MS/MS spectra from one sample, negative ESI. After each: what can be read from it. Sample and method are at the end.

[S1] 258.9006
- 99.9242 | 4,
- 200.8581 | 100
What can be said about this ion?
Likely inorganic or metal-containing ion. This scan alone may not settle the call. RT = 110 s Energy setting: 21.5.

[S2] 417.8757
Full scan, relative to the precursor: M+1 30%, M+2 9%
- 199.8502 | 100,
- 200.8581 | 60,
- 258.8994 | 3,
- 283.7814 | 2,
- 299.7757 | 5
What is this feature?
Likely inorganic or metal-containing ion. RT = 110 s Energy setting: 21.5.

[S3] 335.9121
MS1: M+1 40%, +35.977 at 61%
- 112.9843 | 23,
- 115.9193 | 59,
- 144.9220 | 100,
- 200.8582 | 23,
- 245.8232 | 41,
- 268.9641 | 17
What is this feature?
Likely inorganic or metal-containing ion. RT = 110 s Energy setting: 21.5.

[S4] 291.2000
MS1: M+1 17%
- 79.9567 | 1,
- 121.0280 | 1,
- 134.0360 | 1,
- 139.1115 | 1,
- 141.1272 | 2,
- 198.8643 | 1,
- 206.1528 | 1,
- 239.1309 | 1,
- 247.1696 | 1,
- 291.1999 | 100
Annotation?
Best ion formula, uncertain: C15H31O3S-. RT = 111 s Energy setting: 21.5.

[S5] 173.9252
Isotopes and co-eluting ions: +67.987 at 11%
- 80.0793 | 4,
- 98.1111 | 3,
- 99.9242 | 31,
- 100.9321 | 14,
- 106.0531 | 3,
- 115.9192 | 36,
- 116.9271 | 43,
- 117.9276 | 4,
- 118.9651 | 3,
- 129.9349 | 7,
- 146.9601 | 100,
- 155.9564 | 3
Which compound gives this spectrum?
Likely inorganic or metal-containing ion. RT = 111 s Energy setting: 21.5.

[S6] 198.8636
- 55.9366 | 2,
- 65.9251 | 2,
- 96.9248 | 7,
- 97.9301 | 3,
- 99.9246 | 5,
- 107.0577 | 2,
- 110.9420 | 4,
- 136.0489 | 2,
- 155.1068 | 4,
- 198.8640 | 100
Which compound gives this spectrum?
Likely inorganic or metal-containing ion. RT = 111 s Energy setting: 21.5.

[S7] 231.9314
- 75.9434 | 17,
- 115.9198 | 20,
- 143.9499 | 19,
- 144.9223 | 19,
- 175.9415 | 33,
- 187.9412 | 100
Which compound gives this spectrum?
Likely inorganic or metal-containing ion. RT = 111 s Energy setting: 21.5.

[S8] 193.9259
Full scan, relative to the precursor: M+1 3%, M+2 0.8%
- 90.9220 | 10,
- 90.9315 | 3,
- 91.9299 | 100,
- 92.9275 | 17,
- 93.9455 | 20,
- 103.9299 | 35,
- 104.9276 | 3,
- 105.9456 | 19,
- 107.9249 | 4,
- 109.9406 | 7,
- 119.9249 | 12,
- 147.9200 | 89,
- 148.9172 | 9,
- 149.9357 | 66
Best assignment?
Likely inorganic or metal-containing ion. RT = 111 s Energy setting: 21.5.

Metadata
Source: Solanum lycopersicum
Instrument: Thermo Q Exactive Plus Orbitrap
Sample metadata: strain: Moneymaker; extract: isopropanol/chloroform/methanol lipid extraction; treatment: control (no waterlogging); method: C30 reversed phase, negative mode; material: roots; chromatography: Reversed phase; Thermo Accucore C30 (150 x 2.1mm,2.6um)
Title: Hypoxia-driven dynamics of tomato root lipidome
